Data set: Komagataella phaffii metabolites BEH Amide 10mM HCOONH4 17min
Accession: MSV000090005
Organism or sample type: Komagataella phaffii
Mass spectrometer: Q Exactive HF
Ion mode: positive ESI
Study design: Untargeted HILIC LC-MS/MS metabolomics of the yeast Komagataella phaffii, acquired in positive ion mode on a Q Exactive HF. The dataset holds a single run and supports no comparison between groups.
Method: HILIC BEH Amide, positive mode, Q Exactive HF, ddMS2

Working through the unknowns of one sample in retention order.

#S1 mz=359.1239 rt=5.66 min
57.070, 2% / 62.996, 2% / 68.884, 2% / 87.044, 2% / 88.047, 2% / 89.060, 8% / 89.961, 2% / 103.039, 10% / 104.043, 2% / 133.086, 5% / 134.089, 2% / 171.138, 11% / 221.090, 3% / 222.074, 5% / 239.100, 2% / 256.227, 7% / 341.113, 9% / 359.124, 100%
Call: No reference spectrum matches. Candidate ion formulas, none certain: C18H19N2O6+ (56% of fragment height). The first would be C18H18N2O6 as [M+H]+. If C18H19N2O6+: assigned ions: 341.113 C18H17N2O5+, 133.086 C6H13O3+, 103.039 C4H7O3+, 89.060 C4H9O2+, 87.044 C4H7O2+, 57.070 C4H9+. Neutral losses: H2O to 341.113.

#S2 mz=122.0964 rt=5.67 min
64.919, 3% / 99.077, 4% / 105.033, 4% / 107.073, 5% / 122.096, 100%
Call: Ion C8H12N+, likely [M+H]+ of C8H11N; structure open.

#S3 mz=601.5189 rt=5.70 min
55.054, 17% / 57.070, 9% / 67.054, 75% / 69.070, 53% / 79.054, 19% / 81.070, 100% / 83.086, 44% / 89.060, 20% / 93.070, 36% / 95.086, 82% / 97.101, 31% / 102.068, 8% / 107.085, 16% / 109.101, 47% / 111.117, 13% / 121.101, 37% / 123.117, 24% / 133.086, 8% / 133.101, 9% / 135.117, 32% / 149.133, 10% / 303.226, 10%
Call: Ion C39H69O4+, likely [M+H-H2O]+ of C39H70O5; structure open. Likely class: Glycerolipids.
Peaks: m/z 149.133 C11H17+; m/z 135.117 C10H15+; m/z 133.101 C10H13+; m/z 123.117 C9H15+; m/z 121.101 C9H13+; m/z 111.117 C8H15+; m/z 109.101 C8H13+; m/z 107.085 C8H11+; m/z 97.101 C7H13+; m/z 95.086 C7H11+; m/z 93.070 C7H9+; m/z 83.086 C6H11+; m/z 81.070 C6H9+; m/z 79.054 C6H7+; m/z 69.070 C5H9+; m/z 67.054 C5H7+; m/z 57.070 C4H9+; m/z 55.054 C4H7+

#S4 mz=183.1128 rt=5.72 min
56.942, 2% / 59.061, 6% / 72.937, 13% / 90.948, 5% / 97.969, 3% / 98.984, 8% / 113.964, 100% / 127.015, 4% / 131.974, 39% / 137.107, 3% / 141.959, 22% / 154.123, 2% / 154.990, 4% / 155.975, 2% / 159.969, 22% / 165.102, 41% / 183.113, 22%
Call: Best ion formula, uncertain: C9H15N2O2+. This scan alone may not settle the call. Some main peaks are unassigned, so the spectrum may be mixed.

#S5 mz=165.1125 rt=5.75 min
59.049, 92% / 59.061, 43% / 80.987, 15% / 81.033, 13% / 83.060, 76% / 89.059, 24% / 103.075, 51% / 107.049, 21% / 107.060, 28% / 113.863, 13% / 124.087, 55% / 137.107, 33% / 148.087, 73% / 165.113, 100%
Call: The ion is C7H17O4+.

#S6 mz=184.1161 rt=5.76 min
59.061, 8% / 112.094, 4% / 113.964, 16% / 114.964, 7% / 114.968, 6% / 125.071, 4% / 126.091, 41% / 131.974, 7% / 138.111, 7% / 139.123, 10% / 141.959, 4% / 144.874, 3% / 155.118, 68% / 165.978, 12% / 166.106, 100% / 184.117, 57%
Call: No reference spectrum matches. No confident formula. Neutral losses: H2O to 166.106. Fragments with one fitting formula: 59.061 C2H7N2+.

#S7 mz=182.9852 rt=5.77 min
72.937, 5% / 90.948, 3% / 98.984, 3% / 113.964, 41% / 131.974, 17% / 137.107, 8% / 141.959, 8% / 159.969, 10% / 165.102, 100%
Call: Likely inorganic or metal-containing ion. This scan alone may not settle the call.

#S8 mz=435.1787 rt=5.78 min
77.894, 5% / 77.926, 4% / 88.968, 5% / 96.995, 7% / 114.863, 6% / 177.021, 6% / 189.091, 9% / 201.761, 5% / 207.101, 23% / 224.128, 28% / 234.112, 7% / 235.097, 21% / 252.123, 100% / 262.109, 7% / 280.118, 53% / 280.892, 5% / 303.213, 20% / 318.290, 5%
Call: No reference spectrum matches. Candidate ion formulas, none certain: C20H28N4O5P+ (65% of fragment height).

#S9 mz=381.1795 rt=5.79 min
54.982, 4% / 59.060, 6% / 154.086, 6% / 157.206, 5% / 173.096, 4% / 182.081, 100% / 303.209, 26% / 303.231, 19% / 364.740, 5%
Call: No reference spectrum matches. No confident formula. Fragments with one fitting formula: 154.086 C8H12NO2+, 59.060 C2H7N2+.

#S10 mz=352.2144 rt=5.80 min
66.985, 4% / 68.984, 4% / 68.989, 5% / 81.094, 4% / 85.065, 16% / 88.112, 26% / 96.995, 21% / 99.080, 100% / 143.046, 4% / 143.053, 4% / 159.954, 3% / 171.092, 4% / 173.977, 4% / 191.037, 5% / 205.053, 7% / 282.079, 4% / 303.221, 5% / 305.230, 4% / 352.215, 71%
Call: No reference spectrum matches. No confident formula. Fragments with one fitting formula: 99.080 C6H11O+, 88.112 C5H14N+, 85.065 C5H9O+.

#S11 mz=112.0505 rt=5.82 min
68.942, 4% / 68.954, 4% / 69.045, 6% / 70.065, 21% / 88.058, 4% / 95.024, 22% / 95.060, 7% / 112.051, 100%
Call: Ion C4H6N3O+, likely [M+H]+ of C4H5N3O; structure open.

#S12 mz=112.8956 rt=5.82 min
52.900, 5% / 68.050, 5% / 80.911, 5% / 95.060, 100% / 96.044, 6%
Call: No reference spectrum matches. No confident formula.

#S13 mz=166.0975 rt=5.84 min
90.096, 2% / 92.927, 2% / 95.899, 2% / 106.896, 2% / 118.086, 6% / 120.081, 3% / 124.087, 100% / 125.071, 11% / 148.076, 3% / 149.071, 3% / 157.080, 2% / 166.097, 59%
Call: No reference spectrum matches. Candidate ion formulas, none certain: C8H12N3O+ (59% of fragment height). The first would be C8H11N3O as [M+H]+. If C8H12N3O+: fragment formulas: 125.071 C6H9N2O+, 124.087 C6H10N3+. Neutral losses: C2H2O to 124.087.

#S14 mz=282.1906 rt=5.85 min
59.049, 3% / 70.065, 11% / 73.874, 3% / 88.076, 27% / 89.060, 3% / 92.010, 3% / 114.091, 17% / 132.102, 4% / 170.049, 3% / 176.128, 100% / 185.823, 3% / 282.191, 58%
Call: Ion C12H28NO6+, likely [M+H]+ of C12H27NO6; structure open.
Possible structures for C12H27NO6 [M+H]+ (probability): COCOCCN(CCOCCO)CCOCCO, p=12%; OCCOCCOCCN(CCO)CCOCCO, p=4%; OCCOCCOCCOCCN(CCO)CCO, p=3%; other, p=81%
Peaks: m/z 282.191 C12H28NO6+ (precursor); m/z 176.128 C8H18NO3+; m/z 132.102 C6H14NO2+; m/z 114.091 C6H12NO+; m/z 88.076 C4H10NO+; m/z 70.065 C4H8N+

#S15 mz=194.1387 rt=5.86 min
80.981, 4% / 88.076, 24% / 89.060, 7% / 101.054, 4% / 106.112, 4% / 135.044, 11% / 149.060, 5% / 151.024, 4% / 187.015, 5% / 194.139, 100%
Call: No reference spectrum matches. No confident formula. Fragments with one fitting formula: 89.060 C4H9O2+, 88.076 C4H10NO+. Commonly read as 89.060 (polyethylene glycol unit), though other structures fit.
